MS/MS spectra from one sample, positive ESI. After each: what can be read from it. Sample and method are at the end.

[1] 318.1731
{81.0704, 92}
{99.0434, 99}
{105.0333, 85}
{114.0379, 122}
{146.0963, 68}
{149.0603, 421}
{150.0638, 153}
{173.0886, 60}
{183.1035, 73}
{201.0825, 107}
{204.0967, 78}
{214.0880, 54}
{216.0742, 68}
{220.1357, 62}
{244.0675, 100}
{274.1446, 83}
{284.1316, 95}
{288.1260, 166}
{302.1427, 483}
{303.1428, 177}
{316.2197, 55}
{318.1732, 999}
Tentative composition C18H24NO4+. This scan alone may not settle the call. Elutes at 3.0 min.

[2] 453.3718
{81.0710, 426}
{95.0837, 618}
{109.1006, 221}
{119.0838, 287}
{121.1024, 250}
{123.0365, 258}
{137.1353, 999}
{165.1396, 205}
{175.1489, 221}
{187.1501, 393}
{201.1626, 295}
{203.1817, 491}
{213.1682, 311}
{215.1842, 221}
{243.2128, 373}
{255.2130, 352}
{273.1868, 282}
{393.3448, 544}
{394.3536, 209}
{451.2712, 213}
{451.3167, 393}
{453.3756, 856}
Composition C31H49O2+; not identified further. This scan alone may not settle the call. Much of the strong signal is not assigned to this ion. Elutes at 8.8 min.

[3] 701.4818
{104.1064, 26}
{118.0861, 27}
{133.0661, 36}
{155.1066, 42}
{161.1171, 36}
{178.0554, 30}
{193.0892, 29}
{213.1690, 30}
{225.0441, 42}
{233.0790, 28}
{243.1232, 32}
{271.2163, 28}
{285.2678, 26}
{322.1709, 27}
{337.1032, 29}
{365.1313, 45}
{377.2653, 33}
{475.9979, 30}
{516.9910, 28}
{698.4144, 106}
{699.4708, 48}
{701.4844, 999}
Low-mass fragments fit 118.0861 C5H12NO2+, 104.1064 C5H14NO+. Commonly read as 104.1064 (choline), though other structures fit. Elutes at 7.3 min.

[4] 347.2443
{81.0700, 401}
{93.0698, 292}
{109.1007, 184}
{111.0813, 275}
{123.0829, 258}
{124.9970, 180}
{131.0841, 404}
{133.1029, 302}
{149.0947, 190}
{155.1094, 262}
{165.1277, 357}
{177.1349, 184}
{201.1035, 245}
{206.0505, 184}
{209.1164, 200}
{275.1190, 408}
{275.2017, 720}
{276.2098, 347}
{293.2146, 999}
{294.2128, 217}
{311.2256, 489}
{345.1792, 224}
C18H35O6+; most likely C18H34O6 as [M+H]+. No structure assigned. Elutes at 3.4 min.

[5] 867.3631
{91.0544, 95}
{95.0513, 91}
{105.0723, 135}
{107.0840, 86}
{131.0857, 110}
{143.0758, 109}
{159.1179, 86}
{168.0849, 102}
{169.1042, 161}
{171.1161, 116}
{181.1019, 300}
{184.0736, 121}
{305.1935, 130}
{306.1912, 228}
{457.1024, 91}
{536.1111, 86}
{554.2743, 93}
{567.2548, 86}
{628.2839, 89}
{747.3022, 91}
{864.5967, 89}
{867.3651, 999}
Low-mass fragments fit 159.1179 C12H15+, 131.0857 C10H11+, 91.0544 C7H7+. Commonly read as 91.0544 (benzyl or tropylium), though other structures fit. Elutes at 4.5 min.

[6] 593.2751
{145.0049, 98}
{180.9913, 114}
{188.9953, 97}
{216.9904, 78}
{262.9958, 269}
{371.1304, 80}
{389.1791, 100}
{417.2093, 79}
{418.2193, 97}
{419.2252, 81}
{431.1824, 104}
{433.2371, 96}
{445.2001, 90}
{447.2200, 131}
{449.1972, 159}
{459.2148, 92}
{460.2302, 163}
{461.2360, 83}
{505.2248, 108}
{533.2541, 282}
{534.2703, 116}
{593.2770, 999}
Tentative composition C32H42NaO9+. Confidence 0.53. Elutes at 7.0 min.
Peak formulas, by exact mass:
- 593.2770: precursor
- 533.2541: C30H38NaO7+ loss of C2H4O2
- 461.2360: C29H33O5+
- 459.2148: C27H32NaO5+
- 447.2200: C28H31O5+
- 445.2001: C26H30NaO5+
- 431.1824: C25H28NaO5+

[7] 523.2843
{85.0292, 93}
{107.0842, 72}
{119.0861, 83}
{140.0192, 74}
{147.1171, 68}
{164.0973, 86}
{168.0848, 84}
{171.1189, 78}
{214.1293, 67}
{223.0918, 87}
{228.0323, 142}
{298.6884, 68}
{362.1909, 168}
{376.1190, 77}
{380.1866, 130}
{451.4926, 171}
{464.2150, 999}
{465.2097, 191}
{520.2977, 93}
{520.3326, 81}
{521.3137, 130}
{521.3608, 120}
Low-mass fragments fit 147.1171 C11H15+, 119.0861 C9H11+, 85.0292 C4H5O2+. Elutes at 4.2 min.

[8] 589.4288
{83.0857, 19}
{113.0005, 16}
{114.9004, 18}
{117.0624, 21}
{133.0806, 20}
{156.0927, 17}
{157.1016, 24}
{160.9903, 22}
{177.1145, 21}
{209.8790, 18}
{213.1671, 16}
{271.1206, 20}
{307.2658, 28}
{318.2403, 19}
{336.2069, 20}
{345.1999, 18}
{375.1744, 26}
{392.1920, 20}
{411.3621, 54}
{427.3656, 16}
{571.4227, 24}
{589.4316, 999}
Low-mass fragments fit 157.1016 C12H13+, 83.0857 C6H11+. Elutes at 6.8 min.

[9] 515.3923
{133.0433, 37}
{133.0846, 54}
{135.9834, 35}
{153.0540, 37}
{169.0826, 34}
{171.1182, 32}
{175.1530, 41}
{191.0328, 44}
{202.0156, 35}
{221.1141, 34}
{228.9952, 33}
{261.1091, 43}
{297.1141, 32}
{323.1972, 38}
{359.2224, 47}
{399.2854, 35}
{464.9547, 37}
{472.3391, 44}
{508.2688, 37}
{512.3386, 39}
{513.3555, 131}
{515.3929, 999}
Low-mass fragments fit 171.1182 C13H15+. Elutes at 6.6 min.

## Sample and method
Species: Homo sapiens
Acquired on: maXis
Study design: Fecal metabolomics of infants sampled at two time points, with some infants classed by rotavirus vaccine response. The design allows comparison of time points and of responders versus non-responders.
Material: stool
Extract: ethanol extraction
Recent antibiotic use: <1 month
Project: CMI - UVA Fecal Metabolomics 10.11.2018
Tags: CMI, GNPS, Fecal, Metabolomics
